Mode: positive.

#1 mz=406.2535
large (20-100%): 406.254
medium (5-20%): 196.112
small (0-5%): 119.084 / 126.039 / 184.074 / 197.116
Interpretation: C30H32N+; most likely C30H31N as [M+H]+. No structure assigned. (p = 0.89). It comes off at 9.2 min.
Assigned peaks: m/z 406.254 C30H32N+ precursor | m/z 196.112 C14H14N+
Chance of each structure for C30H31N [M+H]+: diAMS, CC(C)(c1ccccc1)c1ccc(Nc2ccc(C(C)(C)c3ccccc3)cc2)cc1: 0.30 | 3-methyl-N,N-bis(4-methylphenyl)-4-(3-phenylpropyl)aniline, Cc1ccc(N(c2ccc(C)cc2)c2ccc(CCCc3ccccc3)c(C)c2)cc1: 0.22 | Cc1ccc(N(c2ccc(C)cc2)c2ccc(CCCCc3ccccc3)cc2)cc1: 0.05 | none of these: 0.43

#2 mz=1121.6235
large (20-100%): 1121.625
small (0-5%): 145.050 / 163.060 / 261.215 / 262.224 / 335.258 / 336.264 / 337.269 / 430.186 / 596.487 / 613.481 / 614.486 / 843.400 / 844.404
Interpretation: Small ions: 163.060 C6H11O5+, 145.050 C6H9O4+. No formula scored well. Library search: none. It comes off at 9.2 min.

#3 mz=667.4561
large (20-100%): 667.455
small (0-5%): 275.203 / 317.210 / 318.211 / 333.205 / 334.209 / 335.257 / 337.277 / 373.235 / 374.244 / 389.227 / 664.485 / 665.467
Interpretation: Ion formula probably C39H64NaO7+. (p = 0.70). It comes off at 9.6 min.
Assigned peaks: m/z 667.455 C39H64NaO7+ precursor | m/z 374.244 C23H34O4+• | m/z 373.235 C21H34NaO4+ | m/z 335.257 C19H36NaO3+ | m/z 333.205 C20H29O4+ | m/z 317.210 C20H29O3+
Chance of each structure for C39H64O7 [M+Na]+: DG(9D3/9D3/0:0), CCCc1oc(CCCCCCCCC(=O)OCC(CO)OC(=O)CCCCCCCCc2oc(CCC)c(C)c2C)c(C)c1C: 0.28 | CCCc1oc(CCCCCCCCC(=O)OCC(O)COC(=O)CCCCCCCCc2oc(CCC)c(C)c2C)c(C)c1C (in silico): 0.06 | CCCCCCc1ccc(CCCCCCCC(=O)OCC(O)COC(=O)CCCCCCCc2ccc(CCCCCC)o2)o1: 0.04 | none of these: 0.62

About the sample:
Source given for the study: food metagenome
Mass spectrometer: maXis
Method: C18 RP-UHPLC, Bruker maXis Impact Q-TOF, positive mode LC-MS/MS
Extract: ethanol
Material: food and beverage
Data set: Global Foodomics dataset 3500
MassIVE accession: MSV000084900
